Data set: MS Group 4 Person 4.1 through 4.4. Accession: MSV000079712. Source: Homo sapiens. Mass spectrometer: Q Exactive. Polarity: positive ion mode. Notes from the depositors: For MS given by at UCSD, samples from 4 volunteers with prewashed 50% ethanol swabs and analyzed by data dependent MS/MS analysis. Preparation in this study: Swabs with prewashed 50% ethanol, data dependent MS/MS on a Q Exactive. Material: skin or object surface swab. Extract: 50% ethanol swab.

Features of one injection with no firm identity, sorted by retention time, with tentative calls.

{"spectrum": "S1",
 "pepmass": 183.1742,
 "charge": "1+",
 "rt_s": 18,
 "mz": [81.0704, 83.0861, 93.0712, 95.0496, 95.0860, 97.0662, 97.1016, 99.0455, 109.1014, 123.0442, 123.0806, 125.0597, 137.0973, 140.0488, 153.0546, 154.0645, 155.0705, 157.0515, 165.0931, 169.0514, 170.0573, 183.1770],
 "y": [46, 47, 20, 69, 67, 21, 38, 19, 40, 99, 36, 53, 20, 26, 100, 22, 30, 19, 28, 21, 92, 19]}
Likely formula C12H22O ([M+H]+, ion C12H23O+). Much of the strong signal is not assigned to this ion.

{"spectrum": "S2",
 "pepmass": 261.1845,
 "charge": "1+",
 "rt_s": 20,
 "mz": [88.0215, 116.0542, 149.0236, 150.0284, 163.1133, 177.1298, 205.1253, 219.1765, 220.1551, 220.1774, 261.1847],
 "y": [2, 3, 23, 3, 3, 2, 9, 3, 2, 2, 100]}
Ion formula probably C17H25O2+. The call may need more than this one scan.

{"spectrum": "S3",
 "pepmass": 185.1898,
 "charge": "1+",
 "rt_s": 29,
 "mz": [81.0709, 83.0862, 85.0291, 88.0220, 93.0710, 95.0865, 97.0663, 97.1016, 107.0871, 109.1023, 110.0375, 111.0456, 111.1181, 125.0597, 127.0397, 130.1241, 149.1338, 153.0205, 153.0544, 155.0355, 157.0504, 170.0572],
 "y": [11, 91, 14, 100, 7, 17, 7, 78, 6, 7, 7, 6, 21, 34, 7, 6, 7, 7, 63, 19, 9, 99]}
Likely formula C12H24O ([M+H]+, ion C12H25O+). Much of the strong signal is not assigned to this ion.

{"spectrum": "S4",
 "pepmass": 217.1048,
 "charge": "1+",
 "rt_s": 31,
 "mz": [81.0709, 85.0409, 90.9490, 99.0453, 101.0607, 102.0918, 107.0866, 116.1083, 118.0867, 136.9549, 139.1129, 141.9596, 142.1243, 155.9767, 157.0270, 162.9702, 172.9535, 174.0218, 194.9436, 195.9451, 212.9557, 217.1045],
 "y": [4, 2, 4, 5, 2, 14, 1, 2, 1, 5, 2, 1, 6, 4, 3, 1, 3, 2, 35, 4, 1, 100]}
Likely inorganic or metal-containing ion. A better scan would help confirm this.

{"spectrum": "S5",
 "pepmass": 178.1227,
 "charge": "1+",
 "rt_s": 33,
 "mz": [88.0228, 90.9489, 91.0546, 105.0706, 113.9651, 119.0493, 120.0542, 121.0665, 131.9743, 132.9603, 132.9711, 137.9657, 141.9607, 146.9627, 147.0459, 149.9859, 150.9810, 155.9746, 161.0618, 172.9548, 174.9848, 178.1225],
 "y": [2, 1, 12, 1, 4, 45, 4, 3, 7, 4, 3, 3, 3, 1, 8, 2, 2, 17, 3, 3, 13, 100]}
Ion formula probably C11H16NO+.
Peak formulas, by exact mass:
91.0546 C7H7+ (C4H9NO lost)
119.0493 C8H7O+ (C3H9N lost)
178.1225 C11H16NO+ precursor

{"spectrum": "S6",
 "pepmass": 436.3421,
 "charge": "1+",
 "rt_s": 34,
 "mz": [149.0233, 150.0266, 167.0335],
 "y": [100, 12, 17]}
Likely formula C26H42O4 ([M+NH4]+, ion C26H46NO4+). Class: Benzene and substituted derivatives.
Peak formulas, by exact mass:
149.0233 C8H5O3+
167.0335 C8H7O4+
Chance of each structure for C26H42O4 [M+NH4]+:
Dinonyl phthalate, CCCCCCCCCOC(=O)c1ccccc1C(=O)OCCCCCCCCC 10%
dinonan-2-yl benzene-1,3-dicarboxylate, CCCCCCCC(C)OC(=O)c1cccc(C(=O)OC(C)CCCCCCC)c1 3%
Di(2,6-dimethyl-4-heptyl) phthalate, CC(C)CC(CC(C)C)OC(=O)c1ccccc1C(=O)OC(CC(C)C)CC(C)C 3%
none of these 84%

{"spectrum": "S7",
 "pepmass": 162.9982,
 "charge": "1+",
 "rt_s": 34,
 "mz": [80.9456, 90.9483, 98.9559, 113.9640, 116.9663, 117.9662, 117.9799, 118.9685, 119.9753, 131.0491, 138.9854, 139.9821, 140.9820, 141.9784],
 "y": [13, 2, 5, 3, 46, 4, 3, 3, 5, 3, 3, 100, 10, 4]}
Likely inorganic or metal-containing ion.

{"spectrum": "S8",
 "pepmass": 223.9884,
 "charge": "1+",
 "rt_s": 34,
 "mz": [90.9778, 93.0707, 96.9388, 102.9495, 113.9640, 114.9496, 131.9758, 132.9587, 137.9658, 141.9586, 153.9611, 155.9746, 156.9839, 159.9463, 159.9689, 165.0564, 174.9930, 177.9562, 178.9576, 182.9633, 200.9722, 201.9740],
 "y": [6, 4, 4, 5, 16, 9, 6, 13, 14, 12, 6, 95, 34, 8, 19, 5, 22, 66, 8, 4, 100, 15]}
Likely inorganic or metal-containing ion.
